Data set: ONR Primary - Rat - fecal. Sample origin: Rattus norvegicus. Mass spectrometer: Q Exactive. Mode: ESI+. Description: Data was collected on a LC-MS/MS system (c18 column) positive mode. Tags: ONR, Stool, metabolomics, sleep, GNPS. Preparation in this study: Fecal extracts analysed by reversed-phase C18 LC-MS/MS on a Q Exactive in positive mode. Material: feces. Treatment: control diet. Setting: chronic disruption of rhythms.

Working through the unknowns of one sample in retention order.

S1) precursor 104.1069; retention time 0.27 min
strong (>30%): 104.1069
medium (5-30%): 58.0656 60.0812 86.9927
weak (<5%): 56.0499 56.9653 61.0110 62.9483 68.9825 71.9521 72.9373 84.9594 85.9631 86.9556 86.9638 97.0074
[M]+ of C5H14NO, probably Choline, C[N+](C)(C)CCO. Likely class: Organonitrogen compounds.
Fragment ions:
  m/z 56.0499 C3H6N+
  m/z 58.0656 C3H8N+ dimethyliminium
  m/z 60.0812 C3H10N+ protonated trimethylamine
  m/z 104.1069 C5H14NO+ (precursor)
Candidates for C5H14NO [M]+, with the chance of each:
  88% Choline, C[N+](C)(C)CCO
  12% not listed

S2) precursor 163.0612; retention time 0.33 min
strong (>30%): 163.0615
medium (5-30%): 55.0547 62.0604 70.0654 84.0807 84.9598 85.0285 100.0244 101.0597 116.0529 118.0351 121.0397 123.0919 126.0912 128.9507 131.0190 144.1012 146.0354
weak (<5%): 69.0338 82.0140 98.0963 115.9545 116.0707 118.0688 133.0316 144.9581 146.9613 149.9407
Tentative composition C7H7N4O+. This spectrum alone may not be enough to confirm it.

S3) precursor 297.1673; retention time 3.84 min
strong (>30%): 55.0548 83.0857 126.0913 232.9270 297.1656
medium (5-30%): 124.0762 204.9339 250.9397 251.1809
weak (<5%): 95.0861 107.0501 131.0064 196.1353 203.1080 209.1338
Reads as inorganic or metal-containing ion. A better scan would help confirm this.

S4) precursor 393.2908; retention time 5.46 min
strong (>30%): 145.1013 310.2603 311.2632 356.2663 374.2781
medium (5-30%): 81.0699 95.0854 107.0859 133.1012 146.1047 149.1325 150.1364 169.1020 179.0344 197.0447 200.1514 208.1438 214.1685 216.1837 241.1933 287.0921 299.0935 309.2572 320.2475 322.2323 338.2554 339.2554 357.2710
Tentative composition C24H39O4+. The selected precursor is its M+2 isotope peak.

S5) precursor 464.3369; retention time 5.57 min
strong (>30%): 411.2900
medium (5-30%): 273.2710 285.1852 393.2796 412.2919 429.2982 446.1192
Likely formula C27H42O5 ([M+NH4]+, ion C27H46NO5+). A better scan would help confirm this.
Fragment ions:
  m/z 393.2796 C27H37O2+
  m/z 411.2900 C27H39O3+

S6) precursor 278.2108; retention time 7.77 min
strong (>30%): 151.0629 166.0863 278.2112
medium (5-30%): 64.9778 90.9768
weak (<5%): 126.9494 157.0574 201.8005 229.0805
Ranked ion formulas (unconfirmed): C17H28NO2+ (50% of fragment height). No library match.
